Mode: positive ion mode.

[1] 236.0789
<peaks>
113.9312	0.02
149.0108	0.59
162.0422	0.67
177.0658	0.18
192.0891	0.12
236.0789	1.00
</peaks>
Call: Tentative composition C9H15KN3O2+. This ion alone may not settle the call. Estimated probability 0.78. tR 82 s.
Peak formulas, by exact mass: 149.0108 = C5H6KN2O+ (C4H9NO lost) | 162.0422 = C6H9KN3+ (C3H6O2 lost) | 192.0891 = C8H15KN3+ (CO2 lost) | 236.0789 = C9H15KN3O2+ (precursor)

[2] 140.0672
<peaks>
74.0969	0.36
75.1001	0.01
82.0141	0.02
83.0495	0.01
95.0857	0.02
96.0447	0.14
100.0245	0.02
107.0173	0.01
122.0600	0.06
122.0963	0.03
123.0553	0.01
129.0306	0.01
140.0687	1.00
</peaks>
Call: Tentative composition C5H11NNaO2+. This ion alone may not settle the call. tR 86 s.

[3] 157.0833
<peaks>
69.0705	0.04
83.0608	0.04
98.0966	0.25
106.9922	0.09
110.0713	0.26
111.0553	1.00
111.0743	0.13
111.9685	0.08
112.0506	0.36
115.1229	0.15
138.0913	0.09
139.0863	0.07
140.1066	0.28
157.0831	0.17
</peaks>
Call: Tentative composition C6H14NaO3+. A better scan would help confirm this. tR 82 s.

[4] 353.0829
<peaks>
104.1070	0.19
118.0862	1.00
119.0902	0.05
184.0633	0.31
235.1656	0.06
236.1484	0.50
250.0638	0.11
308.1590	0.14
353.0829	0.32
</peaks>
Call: By mass alone: 118.0862 C5H12NO2+, 104.1070 C5H14NO+. Often a marker: 104.1070 (choline); isomers are possible. tR 96 s.

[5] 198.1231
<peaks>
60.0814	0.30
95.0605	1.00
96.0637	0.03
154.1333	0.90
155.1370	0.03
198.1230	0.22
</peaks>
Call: [M+H]+ of C9H15N3O2, probably Hercynine, C[N+](C)(C)C(Cc1cnc[nH]1)C(=O)[O-]. Estimated probability 0.71. tR 79 s.
Chance of each structure for C9H15N3O2 [M+H]+: Hercynine, C[N+](C)(C)C(Cc1cnc[nH]1)C(=O)[O-] (0.71) | other (0.29)
Peak formulas, by exact mass: 60.0814 = C3H10N+ protonated trimethylamine | 95.0605 = C5H7N2+ | 154.1333 = C8H16N3+ (CO2 lost) | 198.1230 = C9H16N3O2+ (precursor)

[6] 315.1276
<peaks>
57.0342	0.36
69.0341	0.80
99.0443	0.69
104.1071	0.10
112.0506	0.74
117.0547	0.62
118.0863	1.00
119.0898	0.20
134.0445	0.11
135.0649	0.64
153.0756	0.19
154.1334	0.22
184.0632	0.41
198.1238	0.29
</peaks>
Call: Likely formula C11H22O10 ([M+H]+, ion C11H23O10+). Estimated probability 0.94. tR 91 s.
Peak formulas, by exact mass: 57.0342 = C3H5O+ | 69.0341 = C4H5O+ | 99.0443 = C5H7O2+ | 117.0547 = C5H9O3+ | 135.0649 = C5H11O4+ | 153.0756 = C5H13O5+

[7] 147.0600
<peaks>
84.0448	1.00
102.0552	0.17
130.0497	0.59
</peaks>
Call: By mass alone: 84.0448 C4H6NO+. Often a marker: 84.0448 (glutamate or glutamine fragment); isomers are possible. tR 92 s.

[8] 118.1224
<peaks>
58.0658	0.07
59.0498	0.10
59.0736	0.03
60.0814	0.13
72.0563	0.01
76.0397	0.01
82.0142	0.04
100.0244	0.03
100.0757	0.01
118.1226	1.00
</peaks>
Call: [M]+ of C6H16NO; best candidate, uncertain: 2-methylcholine, CC(O)C[N+](C)(C)C. Estimated probability 0.64. tR 83 s.
Chance of each structure for C6H16NO [M]+: 2-methylcholine, CC(O)C[N+](C)(C)C (0.64) | 3-hydroxypropyl(trimethyl)azanium, C[N+](C)(C)CCCO (0.07) | other (0.29)
Peak formulas, by exact mass: 58.0658 = C3H8N+ (C3H8O lost) | 59.0498 = C3H7O+ (C3H9N lost) | 60.0814 = C3H10N+ (C3H6O lost) | 118.1226 = C6H16NO+ (precursor)

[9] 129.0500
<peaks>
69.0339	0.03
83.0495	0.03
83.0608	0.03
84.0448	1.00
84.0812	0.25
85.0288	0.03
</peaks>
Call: Unassigned. tR 96 s.

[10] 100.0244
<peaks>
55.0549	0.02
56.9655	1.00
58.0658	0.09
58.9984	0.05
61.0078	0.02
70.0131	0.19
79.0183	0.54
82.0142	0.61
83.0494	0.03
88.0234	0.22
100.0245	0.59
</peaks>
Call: Neutral losses: H2O to 82.0142, CH2O to 70.0131. tR 76 s.

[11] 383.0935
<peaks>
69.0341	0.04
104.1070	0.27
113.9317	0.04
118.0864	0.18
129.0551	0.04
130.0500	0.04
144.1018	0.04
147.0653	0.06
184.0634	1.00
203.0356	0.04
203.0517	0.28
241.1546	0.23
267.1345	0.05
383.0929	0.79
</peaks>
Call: By mass alone: 118.0864 C5H12NO2+, 104.1070 C5H14NO+. Often a marker: 104.1070 (choline); isomers are possible. tR 95 s.

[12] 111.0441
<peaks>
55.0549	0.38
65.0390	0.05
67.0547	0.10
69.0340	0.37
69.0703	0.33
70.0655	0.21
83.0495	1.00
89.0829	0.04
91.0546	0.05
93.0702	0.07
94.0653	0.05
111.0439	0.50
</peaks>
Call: Neutral losses: CO to 83.0495, C2H2O to 69.0340, CO2 to 67.0547. By mass alone: 83.0495 C5H7O+, 69.0340 C4H5O+, 67.0547 C5H7+, 65.0390 C5H5+, 55.0549 C4H7+. tR 96 s.

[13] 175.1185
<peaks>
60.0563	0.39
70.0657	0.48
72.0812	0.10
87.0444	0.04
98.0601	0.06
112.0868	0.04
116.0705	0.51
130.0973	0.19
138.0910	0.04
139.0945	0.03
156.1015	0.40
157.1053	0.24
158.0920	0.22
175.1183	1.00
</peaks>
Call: [M+H]+ of C6H14N4O2; a weak lead is Arginine, NC(N)=NCCCC(N)C(=O)O or something close to it. Estimated probability 0.69. tR 82 s.
Chance of each structure for C6H14N4O2 [M+H]+: Arginine, NC(N)=NCCCC(N)C(=O)O (0.46) | other (0.54)
Peak formulas, by exact mass: 70.0657 = C4H8N+ | 72.0812 = C4H10N+ | 87.0444 = C4H7O2+ (C2H8N4 lost) | 98.0601 = C5H8NO+ (CH7N3O lost) | 112.0868 = C5H10N3+ (CH5NO2 lost) | 116.0705 = C5H10NO2+ (CH5N3 lost) | 130.0973 = C5H12N3O+ (CH3NO lost) | 158.0920 = C6H12N3O2+ (NH3 lost) | 175.1183 = C6H15N4O2+ (precursor)

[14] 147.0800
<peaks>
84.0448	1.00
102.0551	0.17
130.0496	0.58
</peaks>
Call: Not annotated. tR 95 s.

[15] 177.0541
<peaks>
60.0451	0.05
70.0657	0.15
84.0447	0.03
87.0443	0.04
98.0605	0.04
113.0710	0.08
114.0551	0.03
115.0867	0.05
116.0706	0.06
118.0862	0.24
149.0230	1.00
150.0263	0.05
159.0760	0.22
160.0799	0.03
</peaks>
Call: Neutral losses: C2H4 to 149.0230. By mass alone: 116.0706 C5H10NO2+, 113.0710 C5H9N2O+, 70.0657 C4H8N+. Often a marker: 70.0657 (proline immonium); isomers are possible. tR 87 s.

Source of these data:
The study covers: Bacteria, Fungi
Mass spectrometer: Q Exactive Plus
Sample: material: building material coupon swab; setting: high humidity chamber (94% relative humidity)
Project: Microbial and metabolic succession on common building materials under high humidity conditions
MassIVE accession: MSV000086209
